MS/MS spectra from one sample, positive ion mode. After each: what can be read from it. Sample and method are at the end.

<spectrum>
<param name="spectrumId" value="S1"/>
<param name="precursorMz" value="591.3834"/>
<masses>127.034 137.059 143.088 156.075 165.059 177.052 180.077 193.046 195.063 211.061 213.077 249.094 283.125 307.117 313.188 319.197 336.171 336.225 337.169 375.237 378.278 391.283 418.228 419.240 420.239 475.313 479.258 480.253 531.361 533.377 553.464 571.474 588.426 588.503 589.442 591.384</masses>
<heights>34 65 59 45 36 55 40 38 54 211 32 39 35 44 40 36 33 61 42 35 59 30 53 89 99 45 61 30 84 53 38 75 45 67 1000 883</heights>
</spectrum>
Peaks explained: 531.361 C30H52NaO6+, 419.240 C22H36NaO6+, 211.061 C10H11O5+. Ion formula probably C32H56NaO8+. Elutes at 12.0 min.

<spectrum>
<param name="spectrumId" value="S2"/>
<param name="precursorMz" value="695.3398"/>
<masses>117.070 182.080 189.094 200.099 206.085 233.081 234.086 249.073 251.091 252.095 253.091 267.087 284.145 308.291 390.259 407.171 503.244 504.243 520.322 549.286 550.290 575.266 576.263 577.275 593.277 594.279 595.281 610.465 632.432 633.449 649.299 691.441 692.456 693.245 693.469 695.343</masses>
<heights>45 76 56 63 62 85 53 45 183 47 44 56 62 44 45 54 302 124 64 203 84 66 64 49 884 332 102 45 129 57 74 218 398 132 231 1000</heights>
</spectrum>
Ion formula probably C40H47N4O7+. This scan alone may not settle the call. Elutes at 12.1 min.

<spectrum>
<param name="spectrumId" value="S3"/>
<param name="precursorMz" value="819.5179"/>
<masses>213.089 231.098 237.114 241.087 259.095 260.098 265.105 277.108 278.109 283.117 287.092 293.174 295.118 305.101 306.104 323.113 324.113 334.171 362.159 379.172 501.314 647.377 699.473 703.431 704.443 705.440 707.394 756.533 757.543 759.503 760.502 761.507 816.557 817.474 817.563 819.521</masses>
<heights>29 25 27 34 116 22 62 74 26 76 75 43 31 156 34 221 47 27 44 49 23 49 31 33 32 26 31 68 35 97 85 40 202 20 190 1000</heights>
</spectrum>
Assigned ions: 707.394 C36H60NaO12+, 647.377 C34H56NaO10+, 277.108 C15H17O5+, 241.087 C15H13O3+, 237.114 C13H17O4+, 231.098 C12H16NaO3+. Likely formula C44H76O12 ([M+Na]+, ion C44H76NaO12+). Elutes at 12.6 min.

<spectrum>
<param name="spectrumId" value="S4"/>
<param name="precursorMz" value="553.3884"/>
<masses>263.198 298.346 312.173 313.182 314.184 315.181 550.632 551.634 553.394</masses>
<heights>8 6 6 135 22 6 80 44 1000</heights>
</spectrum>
Ion formula probably C30H58NaO5S+. Elutes at 12.7 min.

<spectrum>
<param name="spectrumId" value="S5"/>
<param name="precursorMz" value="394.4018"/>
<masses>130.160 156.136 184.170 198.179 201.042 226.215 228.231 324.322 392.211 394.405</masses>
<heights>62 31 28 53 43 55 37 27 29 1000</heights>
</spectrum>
Peaks explained: 228.231 C14H30NO+, 226.215 C14H28NO+, 156.136 C9H18NO+, 130.160 C8H20N+. Tentatively N-octyloctadec-9-enamide, CCCCCCCCC=CCCCCCCCC(=O)NCCCCCCCC or a related isomer (C26H51NO, [M+H]+). Elutes at 12.8 min.
Ranked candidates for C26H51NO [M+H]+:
- N-octyloctadec-9-enamide, CCCCCCCCC=CCCCCCCCC(=O)NCCCCCCCC: 54%
- N,N-dibutyloctadec-9-enamide, CCCCCCCCC=CCCCCCCCC(=O)N(CCCC)CCCC: 5%
- none of these: 41%

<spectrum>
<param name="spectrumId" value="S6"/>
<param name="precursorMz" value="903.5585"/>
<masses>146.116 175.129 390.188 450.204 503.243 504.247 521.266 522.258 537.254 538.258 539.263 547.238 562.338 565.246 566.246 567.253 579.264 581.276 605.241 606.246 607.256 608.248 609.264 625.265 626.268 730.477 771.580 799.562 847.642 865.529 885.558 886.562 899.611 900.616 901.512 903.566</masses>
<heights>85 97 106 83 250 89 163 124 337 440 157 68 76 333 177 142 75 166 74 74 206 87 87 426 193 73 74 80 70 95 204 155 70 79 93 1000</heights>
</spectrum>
Tentatively C=Cc1c(C)c2cc3nc(c4c5nc(cc6[nH]c(cc1[nH]2)c(C)c6CC)C(C)=C5C(=O)OC4(O)C(=O)OC)C(CCC(=O)OCC=C(C)CCCC(C)CCCC(C)CCCC(C)C)C3C or a related isomer (C55H74N4O7, [M+H]+). This scan alone may not settle the call. Elutes at 12.9 min.
Ranked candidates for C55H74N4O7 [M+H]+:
- C=Cc1c(C)c2cc3nc(c4c5nc(cc6[nH]c(cc1[nH]2)c(C)c6CC)C(C)=C5C(=O)OC4(O)C(=O)OC)C(CCC(=O)OCC=C(C)CCCC(C)CCCC(C)CCCC(C)C)C3C: 53%
- none of these: 47%

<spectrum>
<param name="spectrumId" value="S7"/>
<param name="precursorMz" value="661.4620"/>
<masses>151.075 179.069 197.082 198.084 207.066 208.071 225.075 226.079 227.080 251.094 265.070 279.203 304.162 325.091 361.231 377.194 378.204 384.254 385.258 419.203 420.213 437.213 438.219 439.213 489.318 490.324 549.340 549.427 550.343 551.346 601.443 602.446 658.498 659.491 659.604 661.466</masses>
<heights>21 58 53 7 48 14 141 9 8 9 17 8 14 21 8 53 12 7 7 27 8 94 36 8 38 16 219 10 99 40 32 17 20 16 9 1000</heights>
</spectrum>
Fragments: 549.340 C29H50NaO8+, 489.318 C27H46NaO6+, 437.213 C21H34NaO8+, 377.194 C19H30NaO6+, 207.066 C11H11O4+, 197.082 C10H13O4+. Ion formula probably C37H66NaO8+. Elutes at 13.0 min.

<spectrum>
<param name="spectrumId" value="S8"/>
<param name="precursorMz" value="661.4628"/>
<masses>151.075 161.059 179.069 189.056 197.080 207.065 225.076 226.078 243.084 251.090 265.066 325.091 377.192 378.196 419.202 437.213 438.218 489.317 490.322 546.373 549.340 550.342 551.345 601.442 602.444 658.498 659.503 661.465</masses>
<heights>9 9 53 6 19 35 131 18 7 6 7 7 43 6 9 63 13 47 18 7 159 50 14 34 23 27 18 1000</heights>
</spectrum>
Fragments: 549.340 C29H50NaO8+, 489.317 C27H46NaO6+, 437.213 C21H34NaO8+. Ion formula probably C37H66NaO8+. Elutes at 13.0 min.

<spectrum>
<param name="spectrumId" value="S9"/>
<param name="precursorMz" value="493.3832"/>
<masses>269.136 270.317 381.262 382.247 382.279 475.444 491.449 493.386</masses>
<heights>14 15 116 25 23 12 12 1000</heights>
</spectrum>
Likely formula C28H54O5 ([M+Na]+, ion C28H54NaO5+). This scan alone may not settle the call. Elutes at 13.1 min.
Ranked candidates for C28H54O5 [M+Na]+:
- 2-ethylhexyl 6-[6-(2-ethylhexoxy)-6-oxohexoxy]hexanoate, CCCCC(CC)COC(=O)CCCCCOCCCCCC(=O)OCC(CC)CCCC: 15%
- none of these: 85%

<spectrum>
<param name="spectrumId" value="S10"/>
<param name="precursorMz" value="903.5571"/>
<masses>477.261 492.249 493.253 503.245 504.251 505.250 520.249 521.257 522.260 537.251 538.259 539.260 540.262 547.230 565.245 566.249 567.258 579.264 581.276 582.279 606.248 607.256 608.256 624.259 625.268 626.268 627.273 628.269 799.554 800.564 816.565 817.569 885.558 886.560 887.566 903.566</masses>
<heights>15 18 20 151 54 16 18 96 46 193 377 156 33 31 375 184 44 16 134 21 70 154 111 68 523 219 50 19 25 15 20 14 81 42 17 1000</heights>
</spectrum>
Ion formula probably C55H75N4O7+. Likely class: Tetrapyrroles and derivatives. This scan alone may not settle the call. Elutes at 13.1 min.
Ranked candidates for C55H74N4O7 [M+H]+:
- C=Cc1c(C)c2cc3nc(c4c5nc(cc6[nH]c(cc1[nH]2)c(C)c6CC)C(C)=C5C(=O)OC4(O)C(=O)OC)C(CCC(=O)OCC=C(C)CCCC(C)CCCC(C)CCCC(C)C)C3C: 34%
- none of these: 66%

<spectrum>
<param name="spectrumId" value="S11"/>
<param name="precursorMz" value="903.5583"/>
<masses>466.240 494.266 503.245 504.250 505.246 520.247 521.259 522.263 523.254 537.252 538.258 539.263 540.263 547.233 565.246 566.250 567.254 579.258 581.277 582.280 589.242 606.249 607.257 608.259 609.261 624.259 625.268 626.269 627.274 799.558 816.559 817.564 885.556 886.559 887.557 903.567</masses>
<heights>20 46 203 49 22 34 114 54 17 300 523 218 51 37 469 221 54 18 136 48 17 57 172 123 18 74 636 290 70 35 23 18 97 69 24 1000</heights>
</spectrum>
Likely formula C55H74N4O7 ([M+H]+, ion C55H75N4O7+). Likely class: Tetrapyrroles and derivatives. This scan alone may not settle the call. Elutes at 13.1 min.
Ranked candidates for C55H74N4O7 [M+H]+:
- C=Cc1c(C)c2cc3nc(c4c5nc(cc6[nH]c(cc1[nH]2)c(C)c6CC)C(C)=C5C(=O)OC4(O)C(=O)OC)C(CCC(=O)OCC=C(C)CCCC(C)CCCC(C)CCCC(C)C)C3C: 38%
- none of these: 62%

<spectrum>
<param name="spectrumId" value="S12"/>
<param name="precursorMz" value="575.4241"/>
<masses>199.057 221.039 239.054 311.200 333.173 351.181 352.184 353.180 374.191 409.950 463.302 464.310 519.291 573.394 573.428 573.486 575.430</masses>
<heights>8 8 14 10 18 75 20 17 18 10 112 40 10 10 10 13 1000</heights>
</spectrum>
Ion formula probably C33H60NaO6+. This scan alone may not settle the call. Elutes at 13.3 min.

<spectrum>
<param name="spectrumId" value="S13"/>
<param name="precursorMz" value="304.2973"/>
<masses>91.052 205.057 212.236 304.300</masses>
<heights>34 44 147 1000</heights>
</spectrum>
Ion formula probably C21H38N+. Elutes at 13.4 min.

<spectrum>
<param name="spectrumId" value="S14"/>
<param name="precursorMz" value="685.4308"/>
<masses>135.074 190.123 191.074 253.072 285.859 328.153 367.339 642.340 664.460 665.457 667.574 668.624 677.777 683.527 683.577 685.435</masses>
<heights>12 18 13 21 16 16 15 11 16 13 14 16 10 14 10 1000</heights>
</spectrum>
Ion formula probably C42H63NaO4P+. Another ion of the same compound would help confirm this. Elutes at 14.0 min.

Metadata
Species: Cyanobacteria
Mass spectrometer: maXis
Study design: A crude extract library of field-collected marine cyanobacteria from Panama and the Red Sea, profiled by LC-MS/MS for natural product discovery. Each run is a different field collection, with no designed comparison between groups.
Preparation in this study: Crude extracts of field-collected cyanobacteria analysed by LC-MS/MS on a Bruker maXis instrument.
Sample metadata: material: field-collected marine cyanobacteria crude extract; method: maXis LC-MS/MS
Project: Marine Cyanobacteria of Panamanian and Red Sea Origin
